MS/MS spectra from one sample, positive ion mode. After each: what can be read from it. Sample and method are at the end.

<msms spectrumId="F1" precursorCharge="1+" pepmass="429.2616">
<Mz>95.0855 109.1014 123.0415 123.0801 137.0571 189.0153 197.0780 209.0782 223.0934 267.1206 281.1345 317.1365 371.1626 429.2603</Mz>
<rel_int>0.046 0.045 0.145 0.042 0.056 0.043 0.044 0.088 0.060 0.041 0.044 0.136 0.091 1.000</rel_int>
<label>"C7H11+" "C8H13+" "C5H8NaO2+" "" "C6H10NaO2+" "C8H6NaO4+" "C8H14NaO4+" "C9H14NaO4+" "C10H16NaO4+" "C12H20NaO5+" "" "C16H22NaO5+" "" "precursor"</label>
</msms>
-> Ion formula probably C24H38NaO5+. Confidence 0.59. RT 672 s.

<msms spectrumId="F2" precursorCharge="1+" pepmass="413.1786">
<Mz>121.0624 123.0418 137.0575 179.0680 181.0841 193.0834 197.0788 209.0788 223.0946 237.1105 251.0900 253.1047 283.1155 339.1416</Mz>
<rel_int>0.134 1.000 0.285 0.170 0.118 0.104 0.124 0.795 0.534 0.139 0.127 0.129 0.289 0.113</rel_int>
<label>"C6H10NaO+" "C5H8NaO2+" "C6H10NaO2+" "C8H12NaO3+" "C8H14NaO3+" "C9H14NaO3+" "C8H14NaO4+" "C9H14NaO4+" "C10H16NaO4+" "C11H18NaO4+" "C11H16NaO5+" "C11H18NaO5+" "C12H20NaO6+" "C15H24NaO7+"</label>
</msms>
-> Ion C18H30NaO9+, likely [M+Na]+ of C18H30O9; structure open. Confidence 0.83. RT 729 s.

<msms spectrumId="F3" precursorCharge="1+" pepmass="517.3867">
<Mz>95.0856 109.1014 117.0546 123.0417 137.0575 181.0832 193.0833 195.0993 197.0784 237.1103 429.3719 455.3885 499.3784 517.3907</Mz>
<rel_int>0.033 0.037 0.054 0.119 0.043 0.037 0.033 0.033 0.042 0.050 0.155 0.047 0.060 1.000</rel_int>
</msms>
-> Low-mass fragments fit 117.0546 C5H9O3+, 109.1014 C8H13+, 95.0856 C7H11+. RT 660 s.

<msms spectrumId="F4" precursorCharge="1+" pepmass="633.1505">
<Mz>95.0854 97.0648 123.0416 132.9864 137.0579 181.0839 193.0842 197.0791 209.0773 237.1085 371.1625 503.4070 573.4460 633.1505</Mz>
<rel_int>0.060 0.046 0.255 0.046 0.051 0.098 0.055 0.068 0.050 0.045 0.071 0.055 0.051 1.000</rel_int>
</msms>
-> Low-mass fragments fit 97.0648 C6H9O+, 95.0854 C7H11+. RT 693 s.

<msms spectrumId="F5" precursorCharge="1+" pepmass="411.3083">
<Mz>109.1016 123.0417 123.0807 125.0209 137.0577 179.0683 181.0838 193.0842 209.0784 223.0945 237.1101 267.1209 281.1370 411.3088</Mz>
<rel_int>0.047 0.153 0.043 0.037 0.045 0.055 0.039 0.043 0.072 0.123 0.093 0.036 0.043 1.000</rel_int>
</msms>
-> Low-mass fragments fit 109.1016 C8H13+. RT 689 s.

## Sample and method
Source given for the study: environmental samples
Instrument: Q Exactive
Extract: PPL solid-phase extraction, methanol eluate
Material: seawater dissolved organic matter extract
Setting: dark incubation experiment
Data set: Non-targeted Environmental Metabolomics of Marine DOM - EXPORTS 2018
